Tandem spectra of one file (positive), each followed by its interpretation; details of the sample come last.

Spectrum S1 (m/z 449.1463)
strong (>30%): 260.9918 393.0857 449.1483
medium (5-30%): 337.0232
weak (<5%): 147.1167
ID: Precursor loses C4H8 to 393.0857. Tentative formulas, best first: C20H25N4O6S+, score 0.64. The first would be C20H24N4O6S as [M+H]+. Assuming C20H25N4O6S+: fragment formulas: 393.0857 C16H17N4O6S+, 337.0232 C12H9N4O6S+, 260.9918 C6H5N4O6S+, 147.1167 C11H15+. Observed at 11.4 min.

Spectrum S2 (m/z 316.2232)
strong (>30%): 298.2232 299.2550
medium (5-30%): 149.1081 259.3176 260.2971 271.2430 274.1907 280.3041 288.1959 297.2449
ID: The ion is C18H31NNaO2+. This ion alone may not settle the call. Observed at 11.4 min.

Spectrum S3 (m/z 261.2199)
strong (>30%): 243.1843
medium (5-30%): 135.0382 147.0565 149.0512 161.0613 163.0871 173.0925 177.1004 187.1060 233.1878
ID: Tentative composition C18H29O+. This ion alone may not settle the call. Much of the strong signal is not assigned to this ion. Observed at 11.5 min.

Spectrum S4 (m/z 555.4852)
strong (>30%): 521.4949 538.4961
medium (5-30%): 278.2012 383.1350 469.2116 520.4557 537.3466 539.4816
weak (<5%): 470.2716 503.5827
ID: Tentative composition C36H63N2O2+. A better scan would help confirm this. Much of the strong signal is not assigned to this ion. Observed at 11.5 min.

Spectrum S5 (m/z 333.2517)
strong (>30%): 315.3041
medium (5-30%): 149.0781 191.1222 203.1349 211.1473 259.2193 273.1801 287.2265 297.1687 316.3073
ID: Tentative composition C20H33N2O2+. A better scan would help confirm this. Much of the strong signal is not assigned to this ion. Observed at 11.6 min.

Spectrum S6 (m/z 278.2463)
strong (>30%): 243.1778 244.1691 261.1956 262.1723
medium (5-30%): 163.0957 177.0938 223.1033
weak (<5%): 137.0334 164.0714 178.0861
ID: The ion is C18H32NO+. A better scan would help confirm this. Much of the strong signal is not assigned to this ion. Observed at 11.6 min.

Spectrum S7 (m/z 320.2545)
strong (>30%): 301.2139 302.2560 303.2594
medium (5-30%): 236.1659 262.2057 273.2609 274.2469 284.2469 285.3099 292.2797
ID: Tentative composition C18H35NNaO2+. This ion alone may not settle the call. Observed at 11.7 min.

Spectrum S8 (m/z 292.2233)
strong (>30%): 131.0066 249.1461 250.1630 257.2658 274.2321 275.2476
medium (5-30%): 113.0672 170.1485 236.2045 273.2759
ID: Tentative composition C16H31NNaO2+. This ion alone may not settle the call. Much of the strong signal is not assigned to this ion. Observed at 11.7 min.

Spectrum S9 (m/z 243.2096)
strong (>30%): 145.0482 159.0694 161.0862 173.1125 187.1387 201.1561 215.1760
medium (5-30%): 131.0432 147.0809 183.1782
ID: The ion is C18H27+. A better scan would help confirm this. Much of the strong signal is not assigned to this ion. Observed at 11.8 min.

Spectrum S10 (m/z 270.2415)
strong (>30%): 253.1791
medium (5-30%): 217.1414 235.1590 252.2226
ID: The ion is C16H32NO2+. A better scan would help confirm this. Much of the strong signal is not assigned to this ion. Observed at 11.8 min.

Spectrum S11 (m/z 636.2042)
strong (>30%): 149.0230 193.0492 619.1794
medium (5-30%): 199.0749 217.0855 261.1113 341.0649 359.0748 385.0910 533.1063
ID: C33H34NO12+; most likely C33H30O12 as [M+NH4]+. No structure assigned. Estimated probability 0.87. Observed at 11.9 min.
Peak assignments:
m/z 619.1794 C33H31O12+ loss of NH3
m/z 533.1063 C28H21O11+ loss of C5H13NO
m/z 385.0910 C20H17O8+
m/z 359.0748 C18H15O8+
m/z 341.0649 C18H13O7+
m/z 261.1113 C15H17O4+
m/z 217.0855 C13H13O3+
m/z 199.0749 C13H11O2+
m/z 193.0492 C10H9O4+
m/z 149.0230 C8H5O3+

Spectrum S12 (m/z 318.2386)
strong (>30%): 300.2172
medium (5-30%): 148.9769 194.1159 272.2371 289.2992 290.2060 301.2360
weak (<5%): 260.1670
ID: The ion is C18H33NNaO2+. This ion alone may not settle the call. Observed at 11.9 min.

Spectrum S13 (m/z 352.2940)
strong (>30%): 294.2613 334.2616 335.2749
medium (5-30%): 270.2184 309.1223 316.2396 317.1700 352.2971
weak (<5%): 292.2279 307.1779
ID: Tentative composition C20H38N3O2+. A better scan would help confirm this. Much of the strong signal is not assigned to this ion. Observed at 11.9 min.

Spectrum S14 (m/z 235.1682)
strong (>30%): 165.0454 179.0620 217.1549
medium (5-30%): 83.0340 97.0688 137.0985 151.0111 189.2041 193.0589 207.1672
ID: Tentative composition C15H23O2+. Much of the strong signal is not assigned to this ion. Observed at 12.1 min.

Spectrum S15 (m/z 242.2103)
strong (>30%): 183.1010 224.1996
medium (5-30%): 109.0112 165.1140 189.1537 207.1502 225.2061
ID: The ion is C14H28NO2+. A better scan would help confirm this. Much of the strong signal is not assigned to this ion. Observed at 12.2 min.

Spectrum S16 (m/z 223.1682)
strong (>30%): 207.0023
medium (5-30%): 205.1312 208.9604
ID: Reads as siloxane background ion. A better scan would help confirm this. Estimated probability 0.93. Observed at 12.2 min.

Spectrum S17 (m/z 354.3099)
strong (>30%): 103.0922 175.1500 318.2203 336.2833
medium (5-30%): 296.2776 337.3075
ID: Reads as siloxane background ion. A better scan would help confirm this. Estimated probability 0.93. Observed at 12.2 min.

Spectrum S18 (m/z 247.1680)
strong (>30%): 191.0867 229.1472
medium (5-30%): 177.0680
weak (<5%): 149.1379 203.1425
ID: The ion is C16H23O2+. A better scan would help confirm this. Much of the strong signal is not assigned to this ion. Observed at 12.3 min.

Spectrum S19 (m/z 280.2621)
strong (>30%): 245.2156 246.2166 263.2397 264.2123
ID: Tentative composition C18H34NO+. Much of the strong signal is not assigned to this ion. Observed at 12.3 min.

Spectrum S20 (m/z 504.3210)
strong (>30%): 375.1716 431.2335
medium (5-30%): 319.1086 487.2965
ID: Tentative composition C29H47NO4P+. Estimated probability 0.59. Observed at 12.3 min.
Peak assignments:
m/z 487.2965 C29H44O4P+ loss of NH3
m/z 431.2335 C25H36O4P+ loss of C4H11N
m/z 375.1716 C21H28O4P+ loss of C8H19N
m/z 319.1086 C17H20O4P+ loss of C12H27N
Ranked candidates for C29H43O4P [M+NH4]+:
CC(C)(C)c1cc2c(c(C(C)(C)C)c1)OP(=O)(O)Oc1c(cc(C(C)(C)C)cc1C(C)(C)C)C2: 47%
something else: 53%

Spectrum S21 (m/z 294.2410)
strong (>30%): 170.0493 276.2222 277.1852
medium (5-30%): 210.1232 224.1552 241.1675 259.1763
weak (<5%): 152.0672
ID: Tentative composition C18H32NO2+. Much of the strong signal is not assigned to this ion. Observed at 12.5 min.

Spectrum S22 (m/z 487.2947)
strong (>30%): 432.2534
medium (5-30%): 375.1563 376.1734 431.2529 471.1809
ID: The ion is C29H44O4P+. A better scan would help confirm this. Observed at 12.6 min.

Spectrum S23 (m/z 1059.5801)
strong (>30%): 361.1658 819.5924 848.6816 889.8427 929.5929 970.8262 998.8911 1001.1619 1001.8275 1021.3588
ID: Tentative composition C52H87N2O20+. This ion alone may not settle the call. Much of the strong signal is not assigned to this ion. Observed at 12.7 min.

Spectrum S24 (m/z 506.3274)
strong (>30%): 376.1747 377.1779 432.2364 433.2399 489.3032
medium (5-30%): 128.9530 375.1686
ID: Precursor loses NH3 to 489.3032. Tentative formulas, best first: C29H48NO4S+, score 0.51; C23H49NNaO9+, score 0.12. Assuming C29H48NO4S+: main product ions: 489.3032 C29H45O4S+, 433.2399 C25H37O4S+, 377.1779 C21H29O4S+. Observed at 12.8 min.

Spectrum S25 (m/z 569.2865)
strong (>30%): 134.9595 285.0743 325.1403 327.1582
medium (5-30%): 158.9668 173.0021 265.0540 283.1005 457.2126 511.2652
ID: Tentative composition C36H41O6+. A better scan would help confirm this. Observed at 13.0 min.

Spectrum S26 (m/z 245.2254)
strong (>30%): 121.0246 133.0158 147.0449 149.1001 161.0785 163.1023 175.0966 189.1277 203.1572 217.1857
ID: Tentative composition C18H29+. A better scan would help confirm this. Much of the strong signal is not assigned to this ion. Observed at 13.0 min.

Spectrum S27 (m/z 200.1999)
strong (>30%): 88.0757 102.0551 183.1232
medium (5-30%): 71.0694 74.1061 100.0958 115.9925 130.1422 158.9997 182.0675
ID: C12H26NO+; most likely C12H25NO as [M+H]+. No structure assigned. Much of the strong signal is not assigned to this ion. Observed at 13.0 min.

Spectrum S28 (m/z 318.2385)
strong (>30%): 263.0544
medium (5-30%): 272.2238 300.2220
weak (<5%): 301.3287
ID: The ion is C18H33NNaO2+. This ion alone may not settle the call. Much of the strong signal is not assigned to this ion. Observed at 13.0 min.

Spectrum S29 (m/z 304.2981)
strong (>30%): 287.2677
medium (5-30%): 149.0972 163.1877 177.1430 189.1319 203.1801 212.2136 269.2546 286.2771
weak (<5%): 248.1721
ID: Tentative composition C21H38N+. Observed at 13.0 min.

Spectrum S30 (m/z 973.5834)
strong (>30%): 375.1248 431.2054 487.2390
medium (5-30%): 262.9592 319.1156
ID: Tentative composition C58H87O8P2+. This ion alone may not settle the call. Observed at 13.1 min.

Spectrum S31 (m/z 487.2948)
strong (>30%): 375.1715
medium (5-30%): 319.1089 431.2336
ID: [M+H]+ of C29H43O4P; best candidate, uncertain: CC(C)(C)c1cc2c(c(C(C)(C)C)c1)OP(=O)(O)Oc1c(cc(C(C)(C)C)cc1C(C)(C)C)C2. Likely class: Organic phosphoric acids and derivatives. Estimated probability 0.54. Observed at 13.1 min.
Peak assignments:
m/z 431.2336 C25H36O4P+ loss of C4H8
m/z 375.1715 C21H28O4P+ loss of C8H16
m/z 319.1089 C17H20O4P+ loss of C12H24
Ranked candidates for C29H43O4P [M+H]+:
CC(C)(C)c1cc2c(c(C(C)(C)C)c1)OP(=O)(O)Oc1c(cc(C(C)(C)C)cc1C(C)(C)C)C2: 54%
CC(C)(C)c1ccc2c(C(C)(C)C)c1Cc1c(C(C)(C)C)ccc(c1C(C)(C)C)OP(=O)(O)O2: 4%
COP1(=O)Oc2c(cc(C(C)(C)C)cc2C(C)(C)C)-c2cc(C(C)(C)C)cc(C(C)(C)C)c2O1: 4%
CC(C)(C)c1cc2c(c(C(C)(C)C)c1)Cc1c(cc(C(C)(C)C)cc1C(C)(C)C)OP(=O)(O)O2: 4%
something else: 34%

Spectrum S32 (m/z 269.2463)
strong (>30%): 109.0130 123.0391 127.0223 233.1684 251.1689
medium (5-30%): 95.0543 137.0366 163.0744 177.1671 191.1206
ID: Tentative composition C17H33O2+. A better scan would help confirm this. Much of the strong signal is not assigned to this ion. Observed at 13.2 min.

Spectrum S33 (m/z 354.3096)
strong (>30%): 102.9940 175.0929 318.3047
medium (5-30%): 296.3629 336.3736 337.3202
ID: Reads as siloxane background ion. A better scan would help confirm this. Estimated probability 0.93. Observed at 13.3 min.

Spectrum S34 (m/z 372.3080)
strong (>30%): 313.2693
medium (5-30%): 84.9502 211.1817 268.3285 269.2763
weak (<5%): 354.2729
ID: Tentative composition C21H42NO4+. A better scan would help confirm this. Much of the strong signal is not assigned to this ion. Observed at 13.3 min.

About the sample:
Sample origin: Homo sapiens
Mass spectrometer: LTQ Orbitrap Velos
Run details: time: 7 hours; method: lipidomics, positive mode; material: Calu-3 2B4 cells; treatment: MERS-CoV delta35 mutant infection
Project: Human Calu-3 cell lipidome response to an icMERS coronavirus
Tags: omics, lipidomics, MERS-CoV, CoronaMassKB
